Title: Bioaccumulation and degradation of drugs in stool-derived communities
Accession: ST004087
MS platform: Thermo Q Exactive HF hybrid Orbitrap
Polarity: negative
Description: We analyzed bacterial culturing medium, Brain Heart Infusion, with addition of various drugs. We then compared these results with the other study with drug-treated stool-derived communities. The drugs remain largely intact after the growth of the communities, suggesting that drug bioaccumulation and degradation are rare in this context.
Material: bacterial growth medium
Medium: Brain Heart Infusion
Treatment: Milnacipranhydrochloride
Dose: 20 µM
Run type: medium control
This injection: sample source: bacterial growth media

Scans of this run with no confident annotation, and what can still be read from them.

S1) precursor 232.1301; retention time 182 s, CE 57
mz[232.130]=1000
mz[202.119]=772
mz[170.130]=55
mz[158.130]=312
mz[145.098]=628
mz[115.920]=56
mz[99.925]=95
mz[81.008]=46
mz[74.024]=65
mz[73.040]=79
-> [M-H]- of C9H19N3O4; a weak lead is Seryl-lysine, NCCCCC(NC(=O)C(N)CO)C(=O)O or something close to it. (p = 0.69).
Peak formulas, by exact mass: 232.130 C9H18N3O4- (precursor) | 202.119 C8H16N3O3- (CH2O lost) | 170.130 C8H16N3O- (CH2O3 lost) | 158.130 C7H16N3O- (C2H2O3 lost) | 145.098 C6H13N2O2- (C3H5NO2 lost) | 81.008 C3HN2O- | 74.024 C2H4NO2- | 73.040 C2H5N2O-
Possible structures for C9H19N3O4 [M-H]- (probability): Seryl-lysine, NCCCCC(NC(=O)C(N)CO)C(=O)O: 69% | not listed: 31%

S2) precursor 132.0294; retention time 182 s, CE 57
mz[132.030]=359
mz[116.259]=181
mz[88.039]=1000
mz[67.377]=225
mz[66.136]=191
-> [M-H]- of C4H7NO4; best candidate, uncertain: Aspartic acid, NC(CC(=O)O)C(=O)O. A better scan would help confirm this. (p = 0.59).
Peak formulas, by exact mass: 132.030 C4H6NO4- (precursor) | 88.039 C3H6NO2- (CO2 lost)
Possible structures for C4H7NO4 [M-H]- (probability): Aspartic acid, NC(CC(=O)O)C(=O)O: 59% | not listed: 41%

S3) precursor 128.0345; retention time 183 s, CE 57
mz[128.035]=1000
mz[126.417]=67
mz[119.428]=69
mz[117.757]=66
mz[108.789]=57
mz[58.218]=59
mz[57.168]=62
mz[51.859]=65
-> Tentative composition C5H6NO3-. A better scan would help confirm this.

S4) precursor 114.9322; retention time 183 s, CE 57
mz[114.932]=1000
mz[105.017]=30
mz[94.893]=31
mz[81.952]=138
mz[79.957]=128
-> Reads as inorganic or metal-containing ion. (p = 0.65)

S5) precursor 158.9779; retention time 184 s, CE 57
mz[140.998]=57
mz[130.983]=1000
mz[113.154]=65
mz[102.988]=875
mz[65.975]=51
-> Probably not a sample metabolite as such: magnesium adduct ion, MgC3H3O6-. A better scan would help confirm this. (p = 0.84)

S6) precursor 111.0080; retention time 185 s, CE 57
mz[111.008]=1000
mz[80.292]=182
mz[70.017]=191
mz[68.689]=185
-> Tentative composition C5H3O3-. A better scan would help confirm this.

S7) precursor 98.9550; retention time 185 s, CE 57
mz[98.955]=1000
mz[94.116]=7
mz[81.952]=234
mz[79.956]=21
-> Reads as inorganic or metal-containing ion. A better scan would help confirm this. (p = 0.78)

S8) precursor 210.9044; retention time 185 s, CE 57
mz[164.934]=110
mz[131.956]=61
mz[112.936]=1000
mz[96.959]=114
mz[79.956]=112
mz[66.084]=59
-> Reads as inorganic or metal-containing ion. (p = 0.80)
